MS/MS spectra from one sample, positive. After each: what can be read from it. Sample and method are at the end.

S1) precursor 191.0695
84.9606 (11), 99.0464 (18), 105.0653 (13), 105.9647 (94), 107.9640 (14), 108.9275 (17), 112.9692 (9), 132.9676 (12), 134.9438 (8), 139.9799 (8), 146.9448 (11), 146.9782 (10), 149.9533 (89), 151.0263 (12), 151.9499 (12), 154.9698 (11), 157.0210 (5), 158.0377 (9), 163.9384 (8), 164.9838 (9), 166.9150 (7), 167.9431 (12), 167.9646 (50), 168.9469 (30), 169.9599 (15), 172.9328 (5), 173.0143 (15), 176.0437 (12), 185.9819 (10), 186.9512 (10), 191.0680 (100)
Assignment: Likely inorganic or metal-containing ion. A better scan would help confirm this. (p = 0.78). Retention time: 219 s.

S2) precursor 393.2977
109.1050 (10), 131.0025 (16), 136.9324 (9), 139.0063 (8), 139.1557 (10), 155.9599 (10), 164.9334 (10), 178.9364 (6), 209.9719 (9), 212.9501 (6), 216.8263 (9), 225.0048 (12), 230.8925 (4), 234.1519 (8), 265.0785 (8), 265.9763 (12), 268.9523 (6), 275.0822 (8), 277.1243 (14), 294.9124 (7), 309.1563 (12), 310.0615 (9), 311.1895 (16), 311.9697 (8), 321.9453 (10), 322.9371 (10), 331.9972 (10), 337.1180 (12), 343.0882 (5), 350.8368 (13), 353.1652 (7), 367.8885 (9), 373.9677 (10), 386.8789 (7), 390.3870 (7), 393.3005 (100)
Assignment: Tentative composition C22H42NaO4+. This ion alone may not settle the call. Some main peaks are unassigned, so the spectrum may be mixed. Retention time: 224 s.

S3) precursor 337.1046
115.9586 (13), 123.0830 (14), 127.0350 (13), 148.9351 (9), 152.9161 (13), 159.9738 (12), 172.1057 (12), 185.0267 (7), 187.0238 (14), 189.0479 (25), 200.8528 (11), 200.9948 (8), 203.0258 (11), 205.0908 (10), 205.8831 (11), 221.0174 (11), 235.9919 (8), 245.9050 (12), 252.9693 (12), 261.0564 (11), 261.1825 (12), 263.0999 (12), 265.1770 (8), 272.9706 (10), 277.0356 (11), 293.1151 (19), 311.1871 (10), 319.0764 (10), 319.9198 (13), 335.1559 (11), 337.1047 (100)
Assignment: Tentative composition C18H18NaO5+. Some main peaks are unassigned, so the spectrum may be mixed. Retention time: 233 s.

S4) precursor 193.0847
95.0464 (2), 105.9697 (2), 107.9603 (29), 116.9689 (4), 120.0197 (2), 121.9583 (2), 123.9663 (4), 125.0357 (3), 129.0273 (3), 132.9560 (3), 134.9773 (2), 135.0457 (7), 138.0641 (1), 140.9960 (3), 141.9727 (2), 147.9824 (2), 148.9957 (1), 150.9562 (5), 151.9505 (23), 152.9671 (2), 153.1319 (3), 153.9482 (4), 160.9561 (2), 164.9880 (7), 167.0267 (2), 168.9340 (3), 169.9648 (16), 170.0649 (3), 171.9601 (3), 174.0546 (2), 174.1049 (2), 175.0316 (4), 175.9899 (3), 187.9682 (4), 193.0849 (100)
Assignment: Likely inorganic or metal-containing ion. A better scan would help confirm this. (p = 0.78). Retention time: 223 s.

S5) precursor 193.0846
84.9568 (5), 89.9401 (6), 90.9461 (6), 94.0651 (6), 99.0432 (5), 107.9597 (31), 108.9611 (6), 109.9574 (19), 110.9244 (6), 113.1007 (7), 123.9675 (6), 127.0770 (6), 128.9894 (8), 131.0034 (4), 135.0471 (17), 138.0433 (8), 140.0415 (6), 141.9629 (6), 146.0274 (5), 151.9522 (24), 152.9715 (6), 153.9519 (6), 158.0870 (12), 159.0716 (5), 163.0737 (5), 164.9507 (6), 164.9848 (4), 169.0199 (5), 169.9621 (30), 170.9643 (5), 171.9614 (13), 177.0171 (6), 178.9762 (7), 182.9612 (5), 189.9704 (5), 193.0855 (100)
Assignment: Likely inorganic or metal-containing ion. A better scan would help confirm this. (p = 0.78). Retention time: 222 s.

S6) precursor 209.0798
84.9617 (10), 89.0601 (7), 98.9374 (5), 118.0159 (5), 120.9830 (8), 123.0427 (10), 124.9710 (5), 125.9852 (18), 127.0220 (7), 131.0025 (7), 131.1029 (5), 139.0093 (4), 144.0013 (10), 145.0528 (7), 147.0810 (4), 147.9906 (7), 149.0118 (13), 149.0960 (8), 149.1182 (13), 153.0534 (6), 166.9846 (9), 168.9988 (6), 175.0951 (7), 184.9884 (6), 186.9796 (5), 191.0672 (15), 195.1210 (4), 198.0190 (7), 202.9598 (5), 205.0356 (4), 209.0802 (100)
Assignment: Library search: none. No formula scored well. Retention time: 212 s.

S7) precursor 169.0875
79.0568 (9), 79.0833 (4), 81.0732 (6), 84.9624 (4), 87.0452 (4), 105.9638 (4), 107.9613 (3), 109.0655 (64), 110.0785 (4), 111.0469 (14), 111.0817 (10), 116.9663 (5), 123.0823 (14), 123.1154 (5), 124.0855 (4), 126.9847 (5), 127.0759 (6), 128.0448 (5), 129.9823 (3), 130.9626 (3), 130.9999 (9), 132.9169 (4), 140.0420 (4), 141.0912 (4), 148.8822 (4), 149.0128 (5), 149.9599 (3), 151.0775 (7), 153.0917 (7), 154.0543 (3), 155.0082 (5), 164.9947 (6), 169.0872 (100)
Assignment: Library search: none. No formula scored well. Mass differences fit H2O to 151.0775, CH2O2 to 123.0823. Retention time: 223 s.

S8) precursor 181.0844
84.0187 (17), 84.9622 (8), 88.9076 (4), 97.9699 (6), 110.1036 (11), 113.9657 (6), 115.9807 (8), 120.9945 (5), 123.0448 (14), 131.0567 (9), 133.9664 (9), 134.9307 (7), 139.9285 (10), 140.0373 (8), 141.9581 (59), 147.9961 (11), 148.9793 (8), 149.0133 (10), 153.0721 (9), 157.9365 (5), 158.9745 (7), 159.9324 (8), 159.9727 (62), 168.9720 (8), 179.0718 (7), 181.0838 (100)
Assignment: Likely inorganic or metal-containing ion. A better scan would help confirm this. (p = 0.74). Retention time: 231 s.

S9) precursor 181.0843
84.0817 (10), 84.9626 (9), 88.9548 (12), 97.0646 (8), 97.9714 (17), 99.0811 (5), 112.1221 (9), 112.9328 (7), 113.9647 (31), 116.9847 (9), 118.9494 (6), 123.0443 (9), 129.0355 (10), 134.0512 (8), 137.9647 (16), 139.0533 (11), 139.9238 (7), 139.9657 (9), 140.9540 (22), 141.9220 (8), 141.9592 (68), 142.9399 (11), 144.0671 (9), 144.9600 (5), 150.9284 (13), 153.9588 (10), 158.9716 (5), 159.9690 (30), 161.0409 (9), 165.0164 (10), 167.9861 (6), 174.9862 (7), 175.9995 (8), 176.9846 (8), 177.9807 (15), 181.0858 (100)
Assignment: Likely inorganic or metal-containing ion. A better scan would help confirm this. (p = 0.76). Retention time: 214 s.

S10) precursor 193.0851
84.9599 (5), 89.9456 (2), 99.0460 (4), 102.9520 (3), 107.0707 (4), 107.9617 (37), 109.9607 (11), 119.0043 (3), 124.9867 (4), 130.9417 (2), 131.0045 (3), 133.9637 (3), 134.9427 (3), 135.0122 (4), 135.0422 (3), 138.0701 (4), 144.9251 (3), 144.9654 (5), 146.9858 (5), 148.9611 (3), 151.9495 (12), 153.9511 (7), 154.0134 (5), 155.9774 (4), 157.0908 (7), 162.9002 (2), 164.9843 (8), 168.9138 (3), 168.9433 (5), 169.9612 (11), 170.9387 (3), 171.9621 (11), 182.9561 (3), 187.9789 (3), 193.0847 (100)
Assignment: Likely inorganic or metal-containing ion. A better scan would help confirm this. (p = 0.78). Retention time: 221 s.

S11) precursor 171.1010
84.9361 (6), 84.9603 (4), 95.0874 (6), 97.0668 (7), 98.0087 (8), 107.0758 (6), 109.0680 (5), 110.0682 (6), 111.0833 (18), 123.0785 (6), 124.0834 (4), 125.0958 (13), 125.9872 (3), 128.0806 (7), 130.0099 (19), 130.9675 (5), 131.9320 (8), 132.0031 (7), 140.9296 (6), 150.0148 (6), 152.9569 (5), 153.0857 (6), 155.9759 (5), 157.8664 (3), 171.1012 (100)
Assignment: Tentative composition C9H15O3+. A better scan would help confirm this. Retention time: 216 s.

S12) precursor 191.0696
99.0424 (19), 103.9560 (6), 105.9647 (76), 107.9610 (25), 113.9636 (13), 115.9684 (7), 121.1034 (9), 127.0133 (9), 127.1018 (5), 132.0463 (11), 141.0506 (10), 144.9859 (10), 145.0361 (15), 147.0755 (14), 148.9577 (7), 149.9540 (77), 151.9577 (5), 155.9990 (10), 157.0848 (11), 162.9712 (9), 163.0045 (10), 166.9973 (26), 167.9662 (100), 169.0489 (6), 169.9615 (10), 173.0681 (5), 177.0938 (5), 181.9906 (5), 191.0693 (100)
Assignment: Likely inorganic or metal-containing ion. A better scan would help confirm this. (p = 0.76). Retention time: 215 s.

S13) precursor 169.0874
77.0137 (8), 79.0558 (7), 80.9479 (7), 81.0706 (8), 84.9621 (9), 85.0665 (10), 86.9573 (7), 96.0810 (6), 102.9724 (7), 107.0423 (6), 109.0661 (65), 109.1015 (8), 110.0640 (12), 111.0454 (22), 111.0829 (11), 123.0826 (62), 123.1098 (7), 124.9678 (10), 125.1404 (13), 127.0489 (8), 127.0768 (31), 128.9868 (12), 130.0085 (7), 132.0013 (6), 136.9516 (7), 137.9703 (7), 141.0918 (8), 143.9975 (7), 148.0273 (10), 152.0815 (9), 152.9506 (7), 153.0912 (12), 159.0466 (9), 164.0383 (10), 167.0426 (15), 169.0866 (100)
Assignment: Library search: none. No formula scored well. Mass differences fit C2H2O to 127.0768, CH2O2 to 123.0826, C2H4O2 to 109.0661. Retention time: 222 s.

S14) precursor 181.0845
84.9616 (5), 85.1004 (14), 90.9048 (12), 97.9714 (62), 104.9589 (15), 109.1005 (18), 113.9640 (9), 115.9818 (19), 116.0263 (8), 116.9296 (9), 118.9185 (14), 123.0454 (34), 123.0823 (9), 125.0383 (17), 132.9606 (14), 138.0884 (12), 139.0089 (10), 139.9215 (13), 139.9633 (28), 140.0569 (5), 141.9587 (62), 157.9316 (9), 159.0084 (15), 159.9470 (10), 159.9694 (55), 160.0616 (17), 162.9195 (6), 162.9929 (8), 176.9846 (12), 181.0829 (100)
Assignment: Likely inorganic or metal-containing ion. A better scan would help confirm this. (p = 0.75). Retention time: 212 s.

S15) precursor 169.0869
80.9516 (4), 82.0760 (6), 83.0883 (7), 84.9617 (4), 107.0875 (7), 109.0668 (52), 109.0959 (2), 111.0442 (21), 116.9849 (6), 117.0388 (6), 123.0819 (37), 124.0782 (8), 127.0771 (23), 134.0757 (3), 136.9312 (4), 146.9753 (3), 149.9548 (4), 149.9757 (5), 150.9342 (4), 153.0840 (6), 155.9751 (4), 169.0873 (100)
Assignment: Composition C9H13O3+; not identified further. A better scan would help confirm this. Retention time: 220 s.

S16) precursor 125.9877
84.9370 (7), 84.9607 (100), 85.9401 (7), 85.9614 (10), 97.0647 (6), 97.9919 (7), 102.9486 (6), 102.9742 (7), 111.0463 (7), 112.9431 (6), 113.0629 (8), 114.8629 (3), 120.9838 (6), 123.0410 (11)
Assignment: Likely inorganic or metal-containing ion. A better scan would help confirm this. (p = 0.60). Retention time: 211 s.

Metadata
Sample origin: Mus musculus
Instrument: maXis 4G
Study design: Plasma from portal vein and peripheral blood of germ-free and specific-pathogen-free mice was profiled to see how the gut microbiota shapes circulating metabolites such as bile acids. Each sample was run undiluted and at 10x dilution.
Preparation in this study: Plasma extracted with 100% methanol, lyophilized, resuspended in 50:50 methanol:water; undiluted and 10x dilution injected; LC-MS/MS on maXis 4G qTOF.
This injection: extract: methanol; material: portal vein blood plasma; setting: germ-free; dose: 10x dilution
Data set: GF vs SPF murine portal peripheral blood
Keywords: blood, mouse, bile acids, portal, peripheral, SPF
Accession: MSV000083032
